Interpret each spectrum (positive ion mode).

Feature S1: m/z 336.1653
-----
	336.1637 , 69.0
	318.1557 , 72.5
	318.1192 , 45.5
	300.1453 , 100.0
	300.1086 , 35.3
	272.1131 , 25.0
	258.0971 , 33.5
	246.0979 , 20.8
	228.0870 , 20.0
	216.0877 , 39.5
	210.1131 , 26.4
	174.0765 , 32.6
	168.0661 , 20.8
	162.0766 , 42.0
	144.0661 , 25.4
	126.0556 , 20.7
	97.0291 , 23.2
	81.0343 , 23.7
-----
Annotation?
Neutral losses: H2O to 318.1557, 2 H2O to 300.1453. Small ions: 144.0661 C6H10NO3+, 97.0291 C5H5O2+, 81.0343 C5H5O+. Elutes at 141 s.

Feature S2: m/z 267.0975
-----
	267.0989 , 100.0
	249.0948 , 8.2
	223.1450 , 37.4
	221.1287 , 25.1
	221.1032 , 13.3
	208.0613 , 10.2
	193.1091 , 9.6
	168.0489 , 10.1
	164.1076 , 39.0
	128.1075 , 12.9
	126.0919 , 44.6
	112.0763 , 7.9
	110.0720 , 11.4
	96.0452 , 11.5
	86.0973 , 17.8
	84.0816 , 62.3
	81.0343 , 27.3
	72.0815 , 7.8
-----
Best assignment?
Fragment formulas: 164.1076 C10H14NO+, 126.0919 C7H12NO+, 84.0816 C5H10N+, 81.0343 C5H5O+. Ion formula probably C12H15N2O5+. Estimated probability 0.54. Elutes at 141 s.

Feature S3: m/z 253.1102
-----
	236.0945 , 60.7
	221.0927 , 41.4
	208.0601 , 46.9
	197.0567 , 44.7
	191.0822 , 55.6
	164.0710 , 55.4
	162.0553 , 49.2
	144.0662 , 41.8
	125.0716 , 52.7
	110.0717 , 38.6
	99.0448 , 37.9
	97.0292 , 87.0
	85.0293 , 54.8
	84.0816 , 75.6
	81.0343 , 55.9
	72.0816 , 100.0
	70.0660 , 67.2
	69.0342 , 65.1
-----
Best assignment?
Small ions: 84.0816 C5H10N+, 72.0816 C4H10N+, 70.0660 C4H8N+. Often a marker: 84.0816 (lysine or pipecolate immonium), 70.0660 (proline immonium); isomers are possible. Elutes at 142 s.

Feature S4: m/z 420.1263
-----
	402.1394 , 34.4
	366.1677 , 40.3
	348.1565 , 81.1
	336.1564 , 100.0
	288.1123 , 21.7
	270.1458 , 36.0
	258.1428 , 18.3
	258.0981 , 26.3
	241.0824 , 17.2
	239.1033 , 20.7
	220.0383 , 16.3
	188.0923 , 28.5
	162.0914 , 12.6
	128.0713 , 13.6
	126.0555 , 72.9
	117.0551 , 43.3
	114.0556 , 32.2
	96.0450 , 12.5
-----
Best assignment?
Small ions: 126.0555 C6H8NO2+, 117.0551 C5H9O3+, 114.0556 C5H8NO2+. Elutes at 142 s.

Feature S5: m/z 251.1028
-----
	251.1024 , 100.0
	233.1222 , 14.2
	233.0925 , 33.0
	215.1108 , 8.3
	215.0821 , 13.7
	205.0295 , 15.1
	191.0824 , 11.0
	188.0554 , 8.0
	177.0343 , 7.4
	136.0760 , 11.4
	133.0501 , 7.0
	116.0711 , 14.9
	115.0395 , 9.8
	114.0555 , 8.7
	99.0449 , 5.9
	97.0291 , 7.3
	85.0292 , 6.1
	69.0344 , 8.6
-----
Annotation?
Ion formula probably C12H15N2O4+. Estimated probability 0.51. Elutes at 142 s.

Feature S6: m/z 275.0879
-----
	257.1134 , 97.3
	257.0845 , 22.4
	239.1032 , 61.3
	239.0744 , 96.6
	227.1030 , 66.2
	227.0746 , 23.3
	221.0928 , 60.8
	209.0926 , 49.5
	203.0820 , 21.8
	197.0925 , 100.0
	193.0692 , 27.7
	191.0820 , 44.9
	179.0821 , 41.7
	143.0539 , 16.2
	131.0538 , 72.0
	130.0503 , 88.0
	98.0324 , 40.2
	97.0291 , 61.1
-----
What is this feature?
Small ions: 130.0503 C5H8NO3+, 97.0291 C5H5O2+. Elutes at 144 s.

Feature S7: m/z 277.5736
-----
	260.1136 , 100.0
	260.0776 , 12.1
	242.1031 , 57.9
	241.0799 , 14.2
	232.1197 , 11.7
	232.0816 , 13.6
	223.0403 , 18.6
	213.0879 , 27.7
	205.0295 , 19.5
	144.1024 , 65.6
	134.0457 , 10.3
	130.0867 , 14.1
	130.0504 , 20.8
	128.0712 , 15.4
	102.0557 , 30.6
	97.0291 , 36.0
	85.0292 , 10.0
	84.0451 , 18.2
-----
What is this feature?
No annotation. Elutes at 146 s.

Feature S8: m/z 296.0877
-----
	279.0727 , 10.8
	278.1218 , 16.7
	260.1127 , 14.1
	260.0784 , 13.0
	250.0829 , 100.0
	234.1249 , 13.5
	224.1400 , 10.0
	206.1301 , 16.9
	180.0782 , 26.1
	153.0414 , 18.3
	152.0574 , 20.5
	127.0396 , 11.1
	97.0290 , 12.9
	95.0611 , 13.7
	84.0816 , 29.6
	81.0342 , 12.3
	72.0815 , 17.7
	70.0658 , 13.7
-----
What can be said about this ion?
Formula candidates: C12H14N3O6+ (55% of fragment height). Top candidate: [M+H]+ of C12H13N3O6. Assuming C12H14N3O6+: fragments: 250.0829 C11H12N3O4+, 180.0782 C8H10N3O2+, 84.0816 C5H10N+, 72.0815 C4H10N+. Neutral losses: CH2O2 to 250.0829. Elutes at 146 s.

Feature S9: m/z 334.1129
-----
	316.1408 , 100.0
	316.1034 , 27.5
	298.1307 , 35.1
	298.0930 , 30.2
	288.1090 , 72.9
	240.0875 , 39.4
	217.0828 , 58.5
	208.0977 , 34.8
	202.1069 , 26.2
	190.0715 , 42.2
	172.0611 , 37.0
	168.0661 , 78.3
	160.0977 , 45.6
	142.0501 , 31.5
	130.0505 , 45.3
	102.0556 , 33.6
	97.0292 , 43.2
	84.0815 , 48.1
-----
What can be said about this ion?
Assigned ions: 288.1090 C12H18NO7+, 168.0661 C8H10NO3+, 160.0977 C7H14NO3+, 84.0815 C5H10N+. Composition C13H20NO9+; not identified further. Estimated probability 0.97. Elutes at 146 s.

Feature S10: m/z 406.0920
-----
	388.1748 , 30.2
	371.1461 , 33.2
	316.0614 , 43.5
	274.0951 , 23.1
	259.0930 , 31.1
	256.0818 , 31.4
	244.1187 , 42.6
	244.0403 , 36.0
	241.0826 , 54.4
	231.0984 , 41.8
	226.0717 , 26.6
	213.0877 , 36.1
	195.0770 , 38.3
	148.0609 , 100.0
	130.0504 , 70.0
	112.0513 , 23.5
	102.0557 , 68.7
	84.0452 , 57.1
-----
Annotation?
Formula candidates: C14H20N3O9S+ (87% of fragment height). Neutral losses: C6H10O5 to 244.0403. Small ions: 130.0504 C5H8NO3+, 102.0557 C4H8NO2+, 84.0452 C4H6NO+. Often a marker: 84.0452 (glutamate or glutamine fragment); isomers are possible. Elutes at 147 s.

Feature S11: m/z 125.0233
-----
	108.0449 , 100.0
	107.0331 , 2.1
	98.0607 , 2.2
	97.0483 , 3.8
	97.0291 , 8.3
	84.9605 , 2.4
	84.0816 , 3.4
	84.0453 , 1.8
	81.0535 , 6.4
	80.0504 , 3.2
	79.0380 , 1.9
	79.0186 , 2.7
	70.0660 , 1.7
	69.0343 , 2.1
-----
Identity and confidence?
Ion formula probably C6H5O3+. The call may need more than this one scan. Elutes at 147 s.

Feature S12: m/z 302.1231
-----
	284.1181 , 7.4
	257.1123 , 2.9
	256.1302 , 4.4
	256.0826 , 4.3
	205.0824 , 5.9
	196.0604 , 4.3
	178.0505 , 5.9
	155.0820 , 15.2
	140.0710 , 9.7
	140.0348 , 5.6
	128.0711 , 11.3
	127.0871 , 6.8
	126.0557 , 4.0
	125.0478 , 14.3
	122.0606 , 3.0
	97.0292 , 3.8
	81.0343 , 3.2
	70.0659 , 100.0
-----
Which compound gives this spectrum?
Ion formula probably C13H20NO7+. Another ion of the same compound would help confirm this. Estimated probability 0.75. Elutes at 148 s.

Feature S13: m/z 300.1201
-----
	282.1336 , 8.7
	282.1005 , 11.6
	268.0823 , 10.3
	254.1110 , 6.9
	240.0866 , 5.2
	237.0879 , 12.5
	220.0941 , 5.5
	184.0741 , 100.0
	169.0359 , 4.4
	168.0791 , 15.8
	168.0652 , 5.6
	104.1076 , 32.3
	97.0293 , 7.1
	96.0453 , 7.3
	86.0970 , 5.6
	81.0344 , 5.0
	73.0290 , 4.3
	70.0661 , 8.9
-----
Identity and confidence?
A weak lead: LPC 2:0, C10H22NO7P, [M+H]+. This scan alone may not settle the call. Estimated probability 0.66. Elutes at 149 s.

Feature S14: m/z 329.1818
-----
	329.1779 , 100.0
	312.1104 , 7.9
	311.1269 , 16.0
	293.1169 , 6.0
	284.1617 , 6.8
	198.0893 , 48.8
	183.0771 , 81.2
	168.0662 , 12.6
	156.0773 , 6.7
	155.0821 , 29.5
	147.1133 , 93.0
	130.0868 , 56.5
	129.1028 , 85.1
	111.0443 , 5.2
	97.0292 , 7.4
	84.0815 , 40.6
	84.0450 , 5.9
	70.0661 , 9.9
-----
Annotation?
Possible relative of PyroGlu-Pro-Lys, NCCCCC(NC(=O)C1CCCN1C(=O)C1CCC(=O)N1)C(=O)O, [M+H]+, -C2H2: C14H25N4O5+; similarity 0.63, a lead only. Formula candidates: C14H25N4O5+ (90% of fragment height). Top candidate: [M+H]+ of C14H24N4O5. Assuming C14H25N4O5+: assigned ions: 183.0771 C8H11N2O3+, 147.1133 C6H15N2O2+, 130.0868 C6H12NO2+, 129.1028 C6H13N2O+. Elutes at 151 s.

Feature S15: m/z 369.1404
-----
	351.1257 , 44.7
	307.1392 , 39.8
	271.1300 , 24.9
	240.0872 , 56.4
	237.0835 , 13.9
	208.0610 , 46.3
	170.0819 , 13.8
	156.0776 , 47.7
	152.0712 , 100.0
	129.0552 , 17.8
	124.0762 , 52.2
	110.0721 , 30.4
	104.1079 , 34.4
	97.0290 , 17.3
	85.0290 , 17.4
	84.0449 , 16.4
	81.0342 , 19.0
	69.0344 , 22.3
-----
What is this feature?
Formula candidates: C15H21N4O7+ (94% of fragment height). Top candidate: [M+H]+ of C15H20N4O7. Assuming C15H21N4O7+: fragment formulas: 240.0872 C11H14NO5+, 156.0776 C6H10N3O2+, 152.0712 C8H10NO2+, 124.0762 C7H10NO+. Elutes at 152 s.

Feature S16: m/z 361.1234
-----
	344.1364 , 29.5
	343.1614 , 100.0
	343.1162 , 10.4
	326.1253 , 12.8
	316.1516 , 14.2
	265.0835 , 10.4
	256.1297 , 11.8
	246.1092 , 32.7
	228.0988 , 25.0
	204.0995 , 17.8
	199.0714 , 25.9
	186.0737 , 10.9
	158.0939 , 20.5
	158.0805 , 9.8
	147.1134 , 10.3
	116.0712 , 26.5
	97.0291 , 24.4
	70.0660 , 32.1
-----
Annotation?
Neutral losses: C6H10O5 to 199.0714. Small ions: 116.0712 C5H10NO2+, 97.0291 C5H5O2+, 70.0660 C4H8N+. Often a marker: 70.0660 (proline immonium); isomers are possible. Elutes at 152 s.

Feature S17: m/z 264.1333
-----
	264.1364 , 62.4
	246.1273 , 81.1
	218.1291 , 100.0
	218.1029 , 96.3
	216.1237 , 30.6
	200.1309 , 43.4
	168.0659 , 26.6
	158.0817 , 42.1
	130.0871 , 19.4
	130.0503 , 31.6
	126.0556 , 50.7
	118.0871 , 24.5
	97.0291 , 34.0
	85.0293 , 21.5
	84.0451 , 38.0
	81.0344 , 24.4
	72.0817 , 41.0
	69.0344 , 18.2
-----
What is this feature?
Neutral losses: CH2O2 to 218.1291. Small ions: 158.0817 C7H12NO3+, 126.0556 C6H8NO2+, 72.0817 C4H10N+. Elutes at 152 s.

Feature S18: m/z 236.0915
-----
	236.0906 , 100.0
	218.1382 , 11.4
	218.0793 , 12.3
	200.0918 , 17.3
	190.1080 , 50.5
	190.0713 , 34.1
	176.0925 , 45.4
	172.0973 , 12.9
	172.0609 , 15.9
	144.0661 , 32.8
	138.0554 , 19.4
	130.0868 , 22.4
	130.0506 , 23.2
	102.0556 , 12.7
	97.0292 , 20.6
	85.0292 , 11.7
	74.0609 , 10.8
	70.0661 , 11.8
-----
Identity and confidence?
Small ions: 144.0661 C6H10NO3+, 130.0868 C6H12NO2+, 130.0506 C5H8NO3+. Elutes at 152 s.

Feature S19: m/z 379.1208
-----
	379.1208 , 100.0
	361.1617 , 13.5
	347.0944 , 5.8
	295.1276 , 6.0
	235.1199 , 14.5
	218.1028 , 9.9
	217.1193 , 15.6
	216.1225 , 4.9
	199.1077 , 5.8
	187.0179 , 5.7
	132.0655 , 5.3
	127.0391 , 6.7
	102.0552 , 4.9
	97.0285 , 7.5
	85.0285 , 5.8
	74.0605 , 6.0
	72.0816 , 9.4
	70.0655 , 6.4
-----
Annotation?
Small ions: 74.0605 C3H8NO+, 72.0816 C4H10N+, 70.0655 C4H8N+. Often a marker: 70.0655 (proline immonium); isomers are possible. Elutes at 153 s.

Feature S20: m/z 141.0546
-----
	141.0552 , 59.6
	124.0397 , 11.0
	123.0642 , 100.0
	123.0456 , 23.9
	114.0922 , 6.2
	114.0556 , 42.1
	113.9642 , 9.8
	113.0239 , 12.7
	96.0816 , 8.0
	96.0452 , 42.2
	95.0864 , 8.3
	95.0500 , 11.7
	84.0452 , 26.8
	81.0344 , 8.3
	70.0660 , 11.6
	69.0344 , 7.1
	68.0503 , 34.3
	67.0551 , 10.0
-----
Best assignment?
Neutral losses: H2O to 123.0456, C2H4 to 113.0239, CH2O2 to 95.0500. Small ions: 96.0452 C5H6NO+, 84.0452 C4H6NO+, 68.0503 C4H6N+. Often a marker: 84.0452 (glutamate or glutamine fragment); isomers are possible. Elutes at 153 s.

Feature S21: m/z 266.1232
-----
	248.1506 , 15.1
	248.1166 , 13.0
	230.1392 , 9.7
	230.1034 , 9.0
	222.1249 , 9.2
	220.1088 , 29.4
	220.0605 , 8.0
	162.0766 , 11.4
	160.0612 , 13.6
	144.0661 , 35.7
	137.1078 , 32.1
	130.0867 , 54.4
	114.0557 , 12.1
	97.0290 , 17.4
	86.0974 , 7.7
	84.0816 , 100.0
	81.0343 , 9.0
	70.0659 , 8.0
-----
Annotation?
Ion formula probably C10H20NO7+. The call may need more than this one scan. Estimated probability 0.83. Elutes at 153 s.

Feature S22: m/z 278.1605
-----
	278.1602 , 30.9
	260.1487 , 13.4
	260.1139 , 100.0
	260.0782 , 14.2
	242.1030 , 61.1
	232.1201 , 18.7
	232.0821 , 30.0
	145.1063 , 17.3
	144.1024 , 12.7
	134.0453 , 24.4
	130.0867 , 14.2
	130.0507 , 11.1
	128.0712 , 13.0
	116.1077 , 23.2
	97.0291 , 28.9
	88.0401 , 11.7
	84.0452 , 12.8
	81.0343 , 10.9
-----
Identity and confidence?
Neutral losses: C2H6O to 232.1201, C6H10O5 to 116.1077. Small ions: 130.0867 C6H12NO2+, 128.0712 C6H10NO2+, 116.1077 C6H14NO+. Elutes at 154 s.

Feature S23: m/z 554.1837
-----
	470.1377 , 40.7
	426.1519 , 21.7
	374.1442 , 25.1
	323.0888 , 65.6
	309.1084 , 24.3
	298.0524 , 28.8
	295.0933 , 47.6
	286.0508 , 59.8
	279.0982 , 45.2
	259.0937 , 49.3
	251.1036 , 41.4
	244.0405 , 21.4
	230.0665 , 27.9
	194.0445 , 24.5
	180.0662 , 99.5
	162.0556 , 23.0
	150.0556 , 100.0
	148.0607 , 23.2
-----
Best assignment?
Not annotated. Elutes at 155 s.

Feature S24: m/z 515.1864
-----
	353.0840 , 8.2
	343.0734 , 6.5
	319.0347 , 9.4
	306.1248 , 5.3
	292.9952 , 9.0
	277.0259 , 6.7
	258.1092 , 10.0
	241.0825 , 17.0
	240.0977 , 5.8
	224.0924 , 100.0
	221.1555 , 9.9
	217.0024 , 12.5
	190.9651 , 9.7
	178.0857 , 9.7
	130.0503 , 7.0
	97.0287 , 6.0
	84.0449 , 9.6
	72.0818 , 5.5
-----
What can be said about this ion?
Small ions: 130.0503 C5H8NO3+, 97.0287 C5H5O2+, 84.0449 C4H6NO+. Elutes at 155 s.

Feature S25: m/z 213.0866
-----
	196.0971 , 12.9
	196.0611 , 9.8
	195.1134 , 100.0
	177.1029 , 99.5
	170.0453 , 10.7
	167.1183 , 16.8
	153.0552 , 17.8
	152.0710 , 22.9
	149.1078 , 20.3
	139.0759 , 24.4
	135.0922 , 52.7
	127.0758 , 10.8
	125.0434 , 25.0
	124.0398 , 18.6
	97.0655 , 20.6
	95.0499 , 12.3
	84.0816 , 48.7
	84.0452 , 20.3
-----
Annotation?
Ion formula probably C9H13N2O4+. Another ion of the same compound would help confirm this. Elutes at 155 s.

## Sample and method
Source given for the study: cereal vinegar sediment (food)
Acquired on: Q Exactive HF-X
Preparation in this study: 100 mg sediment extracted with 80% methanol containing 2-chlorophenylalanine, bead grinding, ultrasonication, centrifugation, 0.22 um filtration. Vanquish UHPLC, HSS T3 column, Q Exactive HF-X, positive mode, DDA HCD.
Material: cereal vinegar sediment
Extract: 80% methanol
Method: positive mode, HSS T3, Q Exactive HF-X
Project: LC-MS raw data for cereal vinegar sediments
